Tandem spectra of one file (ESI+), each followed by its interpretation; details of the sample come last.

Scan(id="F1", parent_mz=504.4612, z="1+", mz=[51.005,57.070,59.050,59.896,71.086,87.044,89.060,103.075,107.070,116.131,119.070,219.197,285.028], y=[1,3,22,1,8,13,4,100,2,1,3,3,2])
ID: Tentative formulas, best first: C29H62NO5+ (86% of fragment height). If right, neutral C29H58O5, [M+NH4]+. If C29H62NO5+: peaks explained: 103.075 C5H11O2+, 87.044 C4H7O2+, 71.086 C5H11+, 59.050 C3H7O+. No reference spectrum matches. tR 431 s.

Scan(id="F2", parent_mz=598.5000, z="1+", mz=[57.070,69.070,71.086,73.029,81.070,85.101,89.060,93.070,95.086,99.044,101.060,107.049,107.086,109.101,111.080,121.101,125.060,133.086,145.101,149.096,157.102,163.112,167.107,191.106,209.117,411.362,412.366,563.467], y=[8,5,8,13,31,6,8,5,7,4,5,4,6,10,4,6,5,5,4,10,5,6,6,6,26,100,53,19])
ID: Best ion formula, uncertain: C35H68NO6+. tR 431 s.

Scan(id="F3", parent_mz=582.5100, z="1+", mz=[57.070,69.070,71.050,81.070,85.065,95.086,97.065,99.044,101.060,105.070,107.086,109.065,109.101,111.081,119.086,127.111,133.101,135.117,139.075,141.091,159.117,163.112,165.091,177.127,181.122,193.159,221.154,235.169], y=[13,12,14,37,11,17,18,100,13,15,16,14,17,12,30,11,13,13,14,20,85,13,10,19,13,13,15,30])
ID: Tentative formulas, best first: C35H68NO5+ (100% of fragment height). If right, neutral C35H64O5, [M+NH4]+. If C35H68NO5+: main product ions: 235.169 C15H23O2+, 221.154 C14H21O2+, 193.159 C13H21O+, 181.122 C11H17O2+, 177.127 C12H17O+, 165.091 C10H13O2+, 163.112 C11H15O+, 159.117 C12H15+, 141.091 C8H13O2+, 139.075 C8H11O2+, 135.117 C10H15+, 127.111 C8H15O+, 119.086 C9H11+, 111.081 C7H11O+, 109.101 C8H13+, 109.065 C7H9O+, 107.086 C8H11+, 105.070 C8H9+, 101.060 C5H9O2+, 99.044 C5H7O2+, 97.065 C6H9O+, 95.086 C7H11+, 85.065 C5H9O+, 81.070 C6H9+, 71.050 C4H7O+, 69.070 C5H9+, 57.070 C4H9+. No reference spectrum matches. tR 431 s.

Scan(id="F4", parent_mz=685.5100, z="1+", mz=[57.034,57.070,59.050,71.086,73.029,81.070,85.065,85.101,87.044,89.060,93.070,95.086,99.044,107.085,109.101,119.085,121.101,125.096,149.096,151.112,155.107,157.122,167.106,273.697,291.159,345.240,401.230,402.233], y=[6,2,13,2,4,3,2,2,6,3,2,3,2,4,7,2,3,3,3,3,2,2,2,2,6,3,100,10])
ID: By mass alone: 109.101 C8H13+, 87.044 C4H7O2+, 59.050 C3H7O+, 57.034 C3H5O+. Tentative formulas, best first: C36H69N4O8+ (94% of fragment height). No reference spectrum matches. tR 432 s.

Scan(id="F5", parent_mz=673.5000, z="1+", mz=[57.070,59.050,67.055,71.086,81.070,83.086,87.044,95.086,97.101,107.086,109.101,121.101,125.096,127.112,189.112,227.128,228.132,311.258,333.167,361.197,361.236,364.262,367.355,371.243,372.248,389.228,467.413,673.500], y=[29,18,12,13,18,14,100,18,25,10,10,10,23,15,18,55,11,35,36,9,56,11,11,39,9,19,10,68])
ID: By mass alone: 127.112 C8H15O+, 109.101 C8H13+, 107.086 C8H11+, 97.101 C7H13+, 95.086 C7H11+, 87.044 C4H7O2+, 83.086 C6H11+, 81.070 C6H9+, 71.086 C5H11+, 67.055 C5H7+, 59.050 C3H7O+, 57.070 C4H9+. Tentative formulas, best first: C39H70NaO7+ (100% of fragment height). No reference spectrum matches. tR 432 s.

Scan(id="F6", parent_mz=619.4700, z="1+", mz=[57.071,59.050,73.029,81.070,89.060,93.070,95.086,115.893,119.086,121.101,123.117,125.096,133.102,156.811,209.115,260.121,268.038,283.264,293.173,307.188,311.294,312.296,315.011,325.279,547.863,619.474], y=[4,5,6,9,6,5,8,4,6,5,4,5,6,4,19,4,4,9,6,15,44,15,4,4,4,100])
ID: By mass alone: 123.117 C9H15+, 119.086 C9H11+, 95.086 C7H11+, 93.070 C7H9+, 89.060 C4H9O2+, 81.070 C6H9+, 73.029 C3H5O2+, 59.050 C3H7O+, 57.071 C4H9+. No formula scored well. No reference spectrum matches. tR 433 s.

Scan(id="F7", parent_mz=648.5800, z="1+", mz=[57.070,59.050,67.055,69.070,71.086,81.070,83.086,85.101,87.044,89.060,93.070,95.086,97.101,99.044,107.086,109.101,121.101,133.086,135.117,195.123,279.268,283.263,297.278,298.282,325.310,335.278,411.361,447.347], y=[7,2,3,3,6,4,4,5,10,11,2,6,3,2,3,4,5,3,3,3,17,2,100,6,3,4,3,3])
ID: By mass alone: 95.086 C7H11+, 89.060 C4H9O2+, 87.044 C4H7O2+, 71.086 C5H11+, 57.070 C4H9+. Tentative formulas, best first: C37H78NO7+ (89% of fragment height). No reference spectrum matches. tR 434 s.

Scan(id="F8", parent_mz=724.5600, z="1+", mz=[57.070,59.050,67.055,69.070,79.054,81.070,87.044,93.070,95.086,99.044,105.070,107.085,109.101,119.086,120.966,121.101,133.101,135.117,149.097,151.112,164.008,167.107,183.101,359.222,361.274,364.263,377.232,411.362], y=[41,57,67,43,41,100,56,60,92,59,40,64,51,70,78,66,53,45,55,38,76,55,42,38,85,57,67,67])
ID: By mass alone: 149.097 C10H13O+, 135.117 C10H15+, 119.086 C9H11+, 109.101 C8H13+, 107.085 C8H11+, 105.070 C8H9+, 99.044 C5H7O2+, 95.086 C7H11+, 93.070 C7H9+, 87.044 C4H7O2+, 81.070 C6H9+, 79.054 C6H7+, 69.070 C5H9+, 67.055 C5H7+, 59.050 C3H7O+, 57.070 C4H9+. Tentative formulas, best first: C40H80NNaO6P+ (95% of fragment height). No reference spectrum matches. tR 434 s.

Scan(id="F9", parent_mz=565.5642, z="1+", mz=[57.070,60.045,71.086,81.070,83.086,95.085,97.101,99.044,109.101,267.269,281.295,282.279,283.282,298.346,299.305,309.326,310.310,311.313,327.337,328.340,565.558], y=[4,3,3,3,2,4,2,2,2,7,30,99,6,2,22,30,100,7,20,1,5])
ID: [M+H]+ of C36H72N2O2; probably N-[2-(hexadecanoylamino)ethyl]octadecanamide, CCCCCCCCCCCCCCCCCC(=O)NCCNC(=O)CCCCCCCCCCCCCCC or a near isomer. Class: Fatty Acyls. Estimated probability 0.73. tR 434 s.
Fragment ions: 95.085 C7H11+; 267.269 C18H35O+; 281.295 C18H37N2+; 282.279 C18H36NO+; 299.305 C18H39N2O+; 309.326 C20H41N2+; 310.310 C20H40NO+; 327.337 C20H43N2O+
Structure candidates for C36H72N2O2 [M+H]+, most likely first: N-[2-(hexadecanoylamino)ethyl]octadecanamide, CCCCCCCCCCCCCCCCCC(=O)NCCNC(=O)CCCCCCCCCCCCCCC: 0.73; not listed: 0.27

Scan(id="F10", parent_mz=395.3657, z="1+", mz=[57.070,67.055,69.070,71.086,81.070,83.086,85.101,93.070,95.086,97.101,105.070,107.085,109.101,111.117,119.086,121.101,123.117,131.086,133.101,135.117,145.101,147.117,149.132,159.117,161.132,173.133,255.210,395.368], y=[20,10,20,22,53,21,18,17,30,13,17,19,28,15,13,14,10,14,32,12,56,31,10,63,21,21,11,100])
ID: Ion C29H47+, likely [M+H-2H2O]+ of C29H50O2; structure open. Class: Steroids and steroid derivatives. Estimated probability 0.86. tR 436 s.
Fragment ions: 57.070 C4H9+; 67.055 C5H7+; 69.070 C5H9+; 71.086 C5H11+; 81.070 C6H9+; 83.086 C6H11+; 85.101 C6H13+; 93.070 C7H9+; 95.086 C7H11+; 97.101 C7H13+; 105.070 C8H9+; 107.085 C8H11+; 109.101 C8H13+; 111.117 C8H15+; 119.086 C9H11+; 123.117 C9H15+; 131.086 C10H11+; 135.117 C10H15+; 145.101 C11H13+; 147.117 C11H15+; 149.132 C11H17+; 159.117 C12H15+; 161.132 C12H17+; 173.133 C13H17+; 255.210 C19H27+; 395.368 C29H47+ precursor

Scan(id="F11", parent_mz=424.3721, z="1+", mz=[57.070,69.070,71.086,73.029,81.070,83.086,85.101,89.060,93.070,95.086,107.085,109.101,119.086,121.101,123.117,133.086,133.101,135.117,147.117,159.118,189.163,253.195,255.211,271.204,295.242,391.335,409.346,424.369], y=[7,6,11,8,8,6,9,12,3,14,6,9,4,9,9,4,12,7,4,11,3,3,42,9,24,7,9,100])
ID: By mass alone: 159.118 C12H15+, 147.117 C11H15+, 135.117 C10H15+, 123.117 C9H15+, 119.086 C9H11+, 109.101 C8H13+, 107.085 C8H11+, 95.086 C7H11+, 93.070 C7H9+, 89.060 C4H9O2+, 85.101 C6H13+, 83.086 C6H11+, 81.070 C6H9+, 73.029 C3H5O2+, 71.086 C5H11+, 69.070 C5H9+, 57.070 C4H9+. Possible markers: 89.060 (polyethylene glycol unit). No formula scored well. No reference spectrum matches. tR 437 s.

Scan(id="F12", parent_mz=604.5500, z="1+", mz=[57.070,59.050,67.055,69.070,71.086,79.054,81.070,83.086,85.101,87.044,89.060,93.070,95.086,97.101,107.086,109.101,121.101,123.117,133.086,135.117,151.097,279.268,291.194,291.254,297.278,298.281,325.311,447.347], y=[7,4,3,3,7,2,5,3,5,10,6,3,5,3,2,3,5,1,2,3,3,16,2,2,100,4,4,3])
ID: Tentative formulas, best first: C35H74NO6+ (93% of fragment height). If right, neutral C35H70O6, [M+NH4]+. If C35H74NO6+: assigned ions: 297.278 C19H37O2+, 279.268 C19H35O+, 95.086 C7H11+, 87.044 C4H7O2+, 85.101 C6H13+, 81.070 C6H9+, 71.086 C5H11+, 57.070 C4H9+. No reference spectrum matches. tR 437 s.

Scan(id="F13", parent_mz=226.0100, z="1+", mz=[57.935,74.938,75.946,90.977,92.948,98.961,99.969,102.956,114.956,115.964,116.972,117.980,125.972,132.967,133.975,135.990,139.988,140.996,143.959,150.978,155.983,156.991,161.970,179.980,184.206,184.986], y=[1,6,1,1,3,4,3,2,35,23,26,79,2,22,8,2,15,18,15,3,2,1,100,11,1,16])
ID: Reads as inorganic or metal-containing ion. Estimated probability 0.80. tR 438 s.

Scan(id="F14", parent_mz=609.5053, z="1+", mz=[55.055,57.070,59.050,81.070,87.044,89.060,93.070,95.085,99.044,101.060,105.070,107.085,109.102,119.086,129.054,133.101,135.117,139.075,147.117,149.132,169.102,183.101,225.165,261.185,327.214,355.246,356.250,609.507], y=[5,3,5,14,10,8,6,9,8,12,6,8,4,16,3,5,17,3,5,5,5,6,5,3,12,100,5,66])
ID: By mass alone: 169.102 C13H13+, 135.117 C10H15+, 119.086 C9H11+, 107.085 C8H11+, 105.070 C8H9+, 99.044 C5H7O2+, 95.085 C7H11+, 93.070 C7H9+, 89.060 C4H9O2+, 87.044 C4H7O2+, 81.070 C6H9+, 59.050 C3H7O+, 55.055 C4H7+. Tentative formulas, best first: C32H69N2O8+ (97% of fragment height). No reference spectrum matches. tR 438 s.

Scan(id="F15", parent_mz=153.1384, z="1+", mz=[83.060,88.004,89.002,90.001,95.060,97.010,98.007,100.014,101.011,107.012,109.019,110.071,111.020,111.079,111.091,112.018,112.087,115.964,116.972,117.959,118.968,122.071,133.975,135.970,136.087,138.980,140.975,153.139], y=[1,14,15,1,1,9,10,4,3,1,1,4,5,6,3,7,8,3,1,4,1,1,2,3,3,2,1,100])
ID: Ion formula C9H17N2+; adduct and structure open. Another ion of the same compound would help confirm this. tR 438 s.

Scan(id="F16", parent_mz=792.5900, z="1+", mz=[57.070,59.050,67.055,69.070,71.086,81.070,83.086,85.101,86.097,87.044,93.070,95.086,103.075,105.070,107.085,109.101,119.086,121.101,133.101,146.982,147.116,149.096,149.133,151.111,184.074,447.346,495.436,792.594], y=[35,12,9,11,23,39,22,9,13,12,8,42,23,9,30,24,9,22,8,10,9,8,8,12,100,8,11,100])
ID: Best ion formula, uncertain: C46H83NO7P+. Class: Glycerophospholipids. Estimated probability 0.75. tR 440 s.
Fragment ions: 57.070 C4H9+; 59.050 C3H7O+; 67.055 C5H7+; 69.070 C5H9+; 71.086 C5H11+; 81.070 C6H9+; 83.086 C6H11+; 85.101 C6H13+; 86.097 C5H12N+; 87.044 C4H7O2+; 93.070 C7H9+; 95.086 C7H11+; 103.075 C5H11O2+; 105.070 C8H9+; 107.085 C8H11+; 109.101 C8H13+; 119.086 C9H11+; 147.116 C11H15+; 149.096 C10H13O+; 149.133 C11H17+; 151.111 C10H15O+; 184.074 C5H15NO4P+; 447.346 C28H47O4+; 792.594 C46H83NO7P+ precursor

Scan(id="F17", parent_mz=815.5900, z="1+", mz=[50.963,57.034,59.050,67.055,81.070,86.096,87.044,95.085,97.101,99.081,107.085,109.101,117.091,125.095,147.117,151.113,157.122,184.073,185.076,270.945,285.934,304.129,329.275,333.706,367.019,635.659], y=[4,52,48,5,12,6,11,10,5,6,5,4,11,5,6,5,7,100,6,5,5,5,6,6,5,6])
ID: By mass alone: 147.117 C11H15+, 99.081 C6H11O+, 95.085 C7H11+, 87.044 C4H7O2+, 86.096 C5H12N+, 81.070 C6H9+, 67.055 C5H7+, 59.050 C3H7O+, 57.034 C3H5O+. No formula scored well. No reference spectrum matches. tR 440 s.

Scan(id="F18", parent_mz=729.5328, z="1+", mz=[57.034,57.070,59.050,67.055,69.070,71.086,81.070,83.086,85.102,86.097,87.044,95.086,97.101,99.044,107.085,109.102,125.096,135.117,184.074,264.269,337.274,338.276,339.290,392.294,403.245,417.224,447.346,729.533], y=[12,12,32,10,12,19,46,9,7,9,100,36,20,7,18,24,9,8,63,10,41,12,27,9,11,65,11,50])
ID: By mass alone: 135.117 C10H15+, 109.102 C8H13+, 107.085 C8H11+, 99.044 C5H7O2+, 97.101 C7H13+, 95.086 C7H11+, 87.044 C4H7O2+, 86.097 C5H12N+, 85.102 C6H13+, 83.086 C6H11+, 81.070 C6H9+, 71.086 C5H11+, 69.070 C5H9+, 67.055 C5H7+, 59.050 C3H7O+, 57.070 C4H9+, 57.034 C3H5O+. No formula scored well. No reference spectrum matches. tR 440 s.

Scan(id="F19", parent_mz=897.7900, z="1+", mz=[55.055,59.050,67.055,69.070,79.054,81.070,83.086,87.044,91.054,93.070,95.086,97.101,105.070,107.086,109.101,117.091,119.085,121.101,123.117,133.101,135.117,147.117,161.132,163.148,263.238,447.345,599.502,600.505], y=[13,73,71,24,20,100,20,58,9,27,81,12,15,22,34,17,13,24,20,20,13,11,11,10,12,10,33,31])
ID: By mass alone: 163.148 C12H19+, 161.132 C12H17+, 147.117 C11H15+, 135.117 C10H15+, 123.117 C9H15+, 119.085 C9H11+, 109.101 C8H13+, 107.086 C8H11+, 105.070 C8H9+, 97.101 C7H13+, 95.086 C7H11+, 93.070 C7H9+, 91.054 C7H7+, 87.044 C4H7O2+, 83.086 C6H11+, 81.070 C6H9+, 79.054 C6H7+, 69.070 C5H9+, 67.055 C5H7+, 59.050 C3H7O+, 55.055 C4H7+. No formula scored well. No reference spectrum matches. tR 441 s.

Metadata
Species: Homo sapiens
Instrument: Q Exactive
Sample metadata: extract: ethanol-water (9:1); clinical group: healthy; material: arm skin; method: C18 positive ESI, Q Exactive
Title: Amerindians UrbanizationGradient
